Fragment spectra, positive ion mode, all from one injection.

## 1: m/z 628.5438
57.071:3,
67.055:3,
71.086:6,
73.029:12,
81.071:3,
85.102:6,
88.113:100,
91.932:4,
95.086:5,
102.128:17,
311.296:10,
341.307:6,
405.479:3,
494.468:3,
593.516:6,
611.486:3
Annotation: Small ions: 102.128 C6H16N+, 95.086 C7H11+, 88.113 C5H14N+, 85.102 C6H13+, 73.029 C3H5O2+, 71.086 C5H11+. Eluted at 12.8 min.

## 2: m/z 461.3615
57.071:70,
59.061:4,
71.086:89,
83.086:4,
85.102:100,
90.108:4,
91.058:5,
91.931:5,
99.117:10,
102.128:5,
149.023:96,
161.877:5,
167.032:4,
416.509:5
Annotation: Tentatively CC(C)CCCCCCCCOC(=O)c1ccccc1C(=O)OCCCCCCCC(C)C or a related isomer (C29H48O4, [M+H]+). Class: Benzene and substituted derivatives. Eluted at 12.6 min.
Peaks: m/z 149.023 C8H5O3+; m/z 99.117 C7H15+; m/z 85.102 C6H13+; m/z 71.086 C5H11+; m/z 57.071 C4H9+
Ranked candidates for C29H48O4 [M+H]+: CC(C)CCCCCCCCOC(=O)c1ccccc1C(=O)OCCCCCCCC(C)C (11%); 1-O-decyl 2-O-undecyl benzene-1,2-dicarboxylate, CCCCCCCCCCCOC(=O)c1ccccc1C(=O)OCCCCCCCCCC (8%); CC(C)CCCCCCCCCCOC(=O)c1ccccc1C(=O)OCCCCCC(C)C (5%); 1-O-decyl 2-O-(9-methyldecyl) benzene-1,2-dicarboxylate, CCCCCCCCCCOC(=O)c1ccccc1C(=O)OCCCCCCCCC(C)C (4%); 2-O-(8-methylnonyl) 1-O-undecyl benzene-1,2-dicarboxylate, CCCCCCCCCCCOC(=O)c1ccccc1C(=O)OCCCCCCCC(C)C (3%); not listed (69%)

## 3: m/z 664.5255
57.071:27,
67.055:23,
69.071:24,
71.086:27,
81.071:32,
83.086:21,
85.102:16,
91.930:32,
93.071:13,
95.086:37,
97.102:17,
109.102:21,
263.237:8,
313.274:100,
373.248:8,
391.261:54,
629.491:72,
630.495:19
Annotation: Mass differences fit H2O + NH3 to 629.491. Small ions: 109.102 C8H13+, 97.102 C7H13+, 95.086 C7H11+, 93.071 C7H9+, 85.102 C6H13+, 83.086 C6H11+, 81.071 C6H9+, 71.086 C5H11+, 69.071 C5H9+, 67.055 C5H7+, 57.071 C4H9+. Tentative formulas, best first: C38H70N3O6+ 0.10. Eluted at 12.5 min.

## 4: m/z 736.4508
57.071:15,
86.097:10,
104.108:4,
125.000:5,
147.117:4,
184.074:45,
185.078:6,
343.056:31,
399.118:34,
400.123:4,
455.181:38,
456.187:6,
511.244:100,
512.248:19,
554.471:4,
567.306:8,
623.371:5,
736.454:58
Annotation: Small ions: 86.097 C5H12N+, 57.071 C4H9+. Eluted at 12.8 min.

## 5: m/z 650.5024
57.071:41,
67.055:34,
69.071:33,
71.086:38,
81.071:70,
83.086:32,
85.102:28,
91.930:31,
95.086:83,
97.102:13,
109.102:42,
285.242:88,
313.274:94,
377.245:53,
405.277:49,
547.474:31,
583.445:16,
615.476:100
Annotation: Small ions: 109.102 C8H13+, 97.102 C7H13+, 95.086 C7H11+, 85.102 C6H13+, 83.086 C6H11+, 81.071 C6H9+, 71.086 C5H11+, 69.071 C5H9+, 67.055 C5H7+, 57.071 C4H9+. Eluted at 12.7 min.

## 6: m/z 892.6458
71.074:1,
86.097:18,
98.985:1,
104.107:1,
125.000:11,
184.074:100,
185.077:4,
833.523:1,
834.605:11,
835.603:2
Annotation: Best ion formula, uncertain: C51H91NO9P+. Eluted at 12.8 min.
Peaks: m/z 834.605 C48H85NO8P+ loss of C3H6O; m/z 184.074 C5H15NO4P+; m/z 125.000 C2H6O4P+; m/z 86.097 C5H12N+

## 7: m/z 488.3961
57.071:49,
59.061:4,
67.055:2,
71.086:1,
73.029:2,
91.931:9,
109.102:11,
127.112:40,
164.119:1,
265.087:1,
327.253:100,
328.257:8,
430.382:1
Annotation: Best ion formula, uncertain: C27H54NO6+. Eluted at 12.8 min.
Peaks: m/z 327.253 C19H35O4+; m/z 127.112 C8H15O+; m/z 109.102 C8H13+; m/z 57.071 C4H9+

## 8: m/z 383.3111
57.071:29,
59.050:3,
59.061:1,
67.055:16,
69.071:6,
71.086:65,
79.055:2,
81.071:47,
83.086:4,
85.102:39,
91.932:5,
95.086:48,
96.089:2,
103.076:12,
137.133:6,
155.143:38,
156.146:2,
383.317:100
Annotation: Small ions: 137.133 C10H17+, 95.086 C7H11+, 85.102 C6H13+, 83.086 C6H11+, 81.071 C6H9+, 71.086 C5H11+, 69.071 C5H9+, 67.055 C5H7+, 57.071 C4H9+. Eluted at 12.9 min.

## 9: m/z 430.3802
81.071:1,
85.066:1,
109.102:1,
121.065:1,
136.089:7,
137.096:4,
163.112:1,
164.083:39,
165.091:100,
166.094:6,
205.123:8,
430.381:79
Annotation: Tentative formulas, best first: C27H48N3O+ 0.55. Top candidate: [M+H]+ of C27H47N3O. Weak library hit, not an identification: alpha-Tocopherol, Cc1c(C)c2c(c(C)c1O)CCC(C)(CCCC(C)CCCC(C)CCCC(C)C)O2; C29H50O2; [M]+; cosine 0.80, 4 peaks. Eluted at 12.7 min.

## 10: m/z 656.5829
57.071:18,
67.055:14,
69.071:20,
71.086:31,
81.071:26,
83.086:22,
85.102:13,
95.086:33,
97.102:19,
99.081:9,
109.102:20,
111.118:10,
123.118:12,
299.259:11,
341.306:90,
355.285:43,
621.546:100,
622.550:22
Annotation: Best ion formula, uncertain: C39H78NO6+. Eluted at 12.9 min.
Peaks: m/z 621.546 C39H73O5+ loss of H2O + NH3; m/z 355.285 C21H39O4+; m/z 341.306 C21H41O3+; m/z 299.259 C18H35O3+; m/z 123.118 C9H15+; m/z 111.118 C8H15+; m/z 109.102 C8H13+; m/z 99.081 C6H11O+; m/z 97.102 C7H13+; m/z 95.086 C7H11+; m/z 85.102 C6H13+; m/z 83.086 C6H11+; m/z 81.071 C6H9+; m/z 71.086 C5H11+; m/z 69.071 C5H9+; m/z 67.055 C5H7+; m/z 57.071 C4H9+

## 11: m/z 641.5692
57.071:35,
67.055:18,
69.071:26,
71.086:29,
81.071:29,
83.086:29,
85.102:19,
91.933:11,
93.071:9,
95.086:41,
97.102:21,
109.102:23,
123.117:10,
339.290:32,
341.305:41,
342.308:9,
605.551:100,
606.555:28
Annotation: Best ion formula, uncertain: C39H77O6+. Eluted at 12.9 min.
Peaks: m/z 605.551 C39H73O4+ loss of 2 H2O; m/z 341.305 C21H41O3+; m/z 339.290 C21H39O3+; m/z 123.117 C9H15+; m/z 109.102 C8H13+; m/z 97.102 C7H13+; m/z 95.086 C7H11+; m/z 93.071 C7H9+; m/z 85.102 C6H13+; m/z 83.086 C6H11+; m/z 81.071 C6H9+; m/z 71.086 C5H11+; m/z 69.071 C5H9+; m/z 67.055 C5H7+; m/z 57.071 C4H9+

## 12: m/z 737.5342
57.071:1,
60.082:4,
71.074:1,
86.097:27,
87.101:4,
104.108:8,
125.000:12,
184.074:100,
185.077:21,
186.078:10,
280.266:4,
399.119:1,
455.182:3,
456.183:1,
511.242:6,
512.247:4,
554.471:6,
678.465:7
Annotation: Small ions: 104.108 C5H14NO+, 86.097 C5H12N+. Eluted at 12.9 min.

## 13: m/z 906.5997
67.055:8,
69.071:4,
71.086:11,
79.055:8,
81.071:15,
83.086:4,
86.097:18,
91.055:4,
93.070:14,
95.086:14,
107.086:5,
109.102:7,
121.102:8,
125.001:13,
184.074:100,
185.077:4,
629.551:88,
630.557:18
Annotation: Best ion formula, uncertain: C47H89NO13P+. Eluted at 12.5 min.
Peaks: m/z 629.551 C41H73O4+; m/z 184.074 C5H15NO4P+; m/z 125.001 C2H6O4P+; m/z 121.102 C9H13+; m/z 109.102 C8H13+; m/z 107.086 C8H11+; m/z 95.086 C7H11+; m/z 93.070 C7H9+; m/z 83.086 C6H11+; m/z 81.071 C6H9+; m/z 79.055 C6H7+; m/z 71.086 C5H11+; m/z 69.071 C5H9+; m/z 67.055 C5H7+

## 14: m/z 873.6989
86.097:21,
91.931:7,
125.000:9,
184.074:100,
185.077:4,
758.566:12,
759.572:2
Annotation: Likely formula C49H94NO8P ([M+NH4]+, ion C49H98N2O8P+). Eluted at 12.6 min.
Peaks: m/z 184.074 C5H15NO4P+; m/z 125.000 C2H6O4P+; m/z 86.097 C5H12N+

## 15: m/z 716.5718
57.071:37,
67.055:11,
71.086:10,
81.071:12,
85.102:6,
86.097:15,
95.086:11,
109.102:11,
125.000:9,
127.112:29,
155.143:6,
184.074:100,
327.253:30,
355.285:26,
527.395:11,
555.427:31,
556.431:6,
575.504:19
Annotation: Small ions: 109.102 C8H13+, 95.086 C7H11+, 86.097 C5H12N+, 85.102 C6H13+, 81.071 C6H9+, 71.086 C5H11+, 67.055 C5H7+, 57.071 C4H9+. Eluted at 12.8 min.

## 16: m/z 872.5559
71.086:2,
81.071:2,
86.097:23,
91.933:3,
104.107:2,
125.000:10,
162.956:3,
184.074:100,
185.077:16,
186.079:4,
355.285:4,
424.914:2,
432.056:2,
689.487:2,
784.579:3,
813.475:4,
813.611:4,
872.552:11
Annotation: Likely the lipid PC 40:6 (C48H84NO8P, [M+K]+). Another ion of the same compound would help confirm this. Eluted at 12.9 min.
Peaks: m/z 872.552 C48H84KNO8P+ precursor; m/z 86.097 C5H12N+

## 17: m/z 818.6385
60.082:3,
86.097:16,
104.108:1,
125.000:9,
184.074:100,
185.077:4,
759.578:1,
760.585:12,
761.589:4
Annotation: Best ion formula, uncertain: C47H90NNaO6P+. Another ion of the same compound would help confirm this. Eluted at 13.0 min.
Peaks: m/z 86.097 C5H12N+

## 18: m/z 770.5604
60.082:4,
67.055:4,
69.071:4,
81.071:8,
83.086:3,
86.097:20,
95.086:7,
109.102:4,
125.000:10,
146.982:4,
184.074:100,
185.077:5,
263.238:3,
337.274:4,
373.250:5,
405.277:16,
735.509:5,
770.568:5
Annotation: Small ions: 95.086 C7H11+, 86.097 C5H12N+, 81.071 C6H9+. Eluted at 12.6 min.

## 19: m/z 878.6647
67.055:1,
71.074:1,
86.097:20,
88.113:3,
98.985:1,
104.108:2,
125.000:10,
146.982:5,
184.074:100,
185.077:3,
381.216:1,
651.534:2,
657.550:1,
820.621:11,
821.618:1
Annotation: Likely formula C51H92NO8P ([M+H]+, ion C51H93NO8P+). Eluted at 12.9 min.
Peaks: m/z 820.621 C48H87NO7P+ loss of C3H6O; m/z 184.074 C5H15NO4P+; m/z 125.000 C2H6O4P+; m/z 86.097 C5H12N+

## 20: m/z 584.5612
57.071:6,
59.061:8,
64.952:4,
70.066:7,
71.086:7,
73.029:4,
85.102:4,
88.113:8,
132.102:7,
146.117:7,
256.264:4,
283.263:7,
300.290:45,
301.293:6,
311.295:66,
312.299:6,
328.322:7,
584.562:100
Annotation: Likely formula C36H73NO4 ([M+H]+, ion C36H74NO4+). Eluted at 12.9 min.
Peaks: m/z 584.562 C36H74NO4+ precursor; m/z 328.322 C20H42NO2+; m/z 311.295 C20H39O2+; m/z 300.290 C18H38NO2+; m/z 283.263 C18H35O2+; m/z 256.264 C16H34NO+; m/z 146.117 C7H16NO2+; m/z 132.102 C6H14NO2+; m/z 88.113 C5H14N+; m/z 85.102 C6H13+; m/z 73.029 C3H5O2+; m/z 71.086 C5H11+; m/z 70.066 C4H8N+; m/z 57.071 C4H9+

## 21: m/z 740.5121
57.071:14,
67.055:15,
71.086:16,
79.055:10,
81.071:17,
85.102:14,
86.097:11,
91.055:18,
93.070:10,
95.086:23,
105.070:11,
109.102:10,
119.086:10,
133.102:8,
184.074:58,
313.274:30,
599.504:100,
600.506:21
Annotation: Small ions: 133.102 C10H13+, 119.086 C9H11+, 109.102 C8H13+, 105.070 C8H9+, 95.086 C7H11+, 93.070 C7H9+, 91.055 C7H7+, 86.097 C5H12N+, 85.102 C6H13+, 81.071 C6H9+, 79.055 C6H7+, 71.086 C5H11+, 67.055 C5H7+, 57.071 C4H9+. Possible markers: 91.055 (benzyl or tropylium). Eluted at 12.5 min.

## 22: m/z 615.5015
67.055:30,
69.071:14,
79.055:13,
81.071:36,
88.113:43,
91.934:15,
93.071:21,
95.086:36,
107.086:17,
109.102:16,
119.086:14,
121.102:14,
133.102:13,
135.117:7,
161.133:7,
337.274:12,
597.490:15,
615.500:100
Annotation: Ion formula C39H67O5+; adduct and structure open. Eluted at 12.8 min.
Peaks: m/z 615.500 C39H67O5+ precursor; m/z 597.490 C39H65O4+ loss of H2O; m/z 337.274 C21H37O3+; m/z 161.133 C12H17+; m/z 135.117 C10H15+; m/z 133.102 C10H13+; m/z 121.102 C9H13+; m/z 119.086 C9H11+; m/z 109.102 C8H13+; m/z 107.086 C8H11+; m/z 95.086 C7H11+; m/z 93.071 C7H9+; m/z 81.071 C6H9+; m/z 79.055 C6H7+; m/z 69.071 C5H9+; m/z 67.055 C5H7+

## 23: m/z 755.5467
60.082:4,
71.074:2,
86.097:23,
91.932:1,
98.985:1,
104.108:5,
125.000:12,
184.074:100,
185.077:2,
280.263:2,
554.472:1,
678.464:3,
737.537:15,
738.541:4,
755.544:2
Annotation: Mass differences fit H2O to 737.537. Small ions: 104.108 C5H14NO+, 86.097 C5H12N+. Eluted at 12.8 min.

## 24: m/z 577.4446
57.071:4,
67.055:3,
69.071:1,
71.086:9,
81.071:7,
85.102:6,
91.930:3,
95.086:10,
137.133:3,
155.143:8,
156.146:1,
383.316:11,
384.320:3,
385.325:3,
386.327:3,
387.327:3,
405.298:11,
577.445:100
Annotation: Best ion formula, uncertain: C33H62NaO6+. Eluted at 13.0 min.
Peaks: m/z 577.445 C33H62NaO6+ precursor; m/z 405.298 C23H42NaO4+; m/z 387.327 C24H44NaO2+; m/z 155.143 C10H19O+; m/z 137.133 C10H17+; m/z 95.086 C7H11+; m/z 85.102 C6H13+; m/z 81.071 C6H9+; m/z 71.086 C5H11+; m/z 69.071 C5H9+; m/z 67.055 C5H7+; m/z 57.071 C4H9+

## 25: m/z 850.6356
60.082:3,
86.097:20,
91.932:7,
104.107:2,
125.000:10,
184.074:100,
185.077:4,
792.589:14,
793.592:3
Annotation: Best ion formula, uncertain: C49H89NO8P+. This scan alone may not settle the call. Eluted at 12.7 min.
Peaks: m/z 792.589 C46H83NO7P+ loss of C3H6O; m/z 184.074 C5H15NO4P+; m/z 125.000 C2H6O4P+; m/z 86.097 C5H12N+

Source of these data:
Organism or sample type: Homo sapiens
Mass spectrometer: Q-Exactive
Preparation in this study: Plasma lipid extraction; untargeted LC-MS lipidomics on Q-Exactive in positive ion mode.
Material: plasma
Clinical group: early-stage lung cancer
Method: positive mode LC-MS, Q-Exactive
Study: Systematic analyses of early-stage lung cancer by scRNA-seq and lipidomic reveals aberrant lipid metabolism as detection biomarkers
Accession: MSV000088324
